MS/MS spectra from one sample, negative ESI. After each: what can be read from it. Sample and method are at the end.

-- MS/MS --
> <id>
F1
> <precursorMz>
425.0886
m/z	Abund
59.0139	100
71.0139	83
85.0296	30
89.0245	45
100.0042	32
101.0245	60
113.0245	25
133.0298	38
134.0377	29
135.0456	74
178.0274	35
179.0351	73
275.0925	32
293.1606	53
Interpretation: Low-mass fragments fit 113.0245 C5H5O3-, 101.0245 C4H5O3-, 100.0042 C3H2NO3-, 89.0245 C3H5O3-, 85.0296 C4H5O2-, 71.0139 C3H3O2-, 59.0139 C2H3O2-. Commonly read as 113.0245 (hexuronic acid or hexose fragment), 89.0245 (lactate), though other structures fit. Formula candidates: C16H23Cl2N2O7- (94% of fragment height). Energy setting: 27.5.

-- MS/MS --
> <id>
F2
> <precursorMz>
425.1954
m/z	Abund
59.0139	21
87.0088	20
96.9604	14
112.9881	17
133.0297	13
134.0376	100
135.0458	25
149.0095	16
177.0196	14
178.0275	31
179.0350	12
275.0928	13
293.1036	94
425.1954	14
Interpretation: Low-mass fragments fit 87.0088 C3H3O3-, 59.0139 C2H3O2-. Formula candidates: C25H29O6- (90% of fragment height). Energy setting: 27.5.

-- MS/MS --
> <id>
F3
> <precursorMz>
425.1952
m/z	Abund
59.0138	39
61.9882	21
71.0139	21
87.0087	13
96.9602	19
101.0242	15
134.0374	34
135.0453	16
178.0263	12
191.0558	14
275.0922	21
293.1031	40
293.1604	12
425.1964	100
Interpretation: Low-mass fragments fit 101.0242 C4H5O3-, 87.0087 C3H3O3-, 71.0139 C3H3O2-, 59.0138 C2H3O2-. Energy setting: 27.5.

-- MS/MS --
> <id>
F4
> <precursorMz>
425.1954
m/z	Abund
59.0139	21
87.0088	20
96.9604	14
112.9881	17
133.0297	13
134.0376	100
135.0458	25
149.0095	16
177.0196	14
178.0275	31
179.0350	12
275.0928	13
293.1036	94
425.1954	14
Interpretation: Low-mass fragments fit 87.0088 C3H3O3-, 59.0139 C2H3O2-. Formula candidates: C25H29O6- (90% of fragment height). Energy setting: 27.5.

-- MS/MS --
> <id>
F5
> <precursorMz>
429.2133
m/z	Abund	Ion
59.0138	100	C2H3O2-
71.0139	14	C3H3O2-
85.0294	3
89.0245	17	C3H5O3-
101.0246	7	C4H5O3-
113.0246	7	C5H5O3-
119.0352	7	C4H7O4-
121.0296	3
127.0516	3
137.0972	2
145.0620	6
179.0563	3
221.1914	3
281.0667	3
Interpretation: C21H33O9-; most likely C21H34O9 as [M-H]-. No structure assigned. (p = 0.73). Energy setting: 27.5.

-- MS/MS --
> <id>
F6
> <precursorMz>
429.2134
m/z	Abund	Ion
59.0139	100	C2H3O2-
71.0139	20	C3H3O2-
85.0296	5	C4H5O2-
89.0246	26	C3H5O3-
101.0245	10	C4H5O3-
113.0248	9	C5H5O3-
115.0515	5
119.0352	9	C4H7O4-
130.0876	9
161.0246	4
179.0560	4	C6H11O6-
205.1235	6	C13H17O2-
249.1136	9	C14H17O4-
399.2244	7
Interpretation: C21H33O9-; most likely C21H34O9 as [M-H]-. No structure assigned. (p = 0.70). Energy setting: 27.5.

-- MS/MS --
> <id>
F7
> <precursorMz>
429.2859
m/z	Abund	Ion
59.0139	100	C2H3O2-
60.0173	2
84.9435	2
Interpretation: Best ion formula, uncertain: C23H41O7-. (p = 0.83). Energy setting: 27.5.

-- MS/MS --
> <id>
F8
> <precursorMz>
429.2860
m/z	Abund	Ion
59.0138	100	C2H3O2-
152.9958	2
168.1339	1
277.2155	2
295.2281	8	C18H31O3-
Interpretation: C23H41O7-; most likely C23H42O7 as [M-H]-. No structure assigned. Class: Fatty Acyls. (p = 0.73). Energy setting: 27.5.

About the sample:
Study organism: Clematis chinensis
Mass spectrometer: Q Exactive
Project: Reference metabolome of Clematis chinensis, several tissues, redundant spectra removed
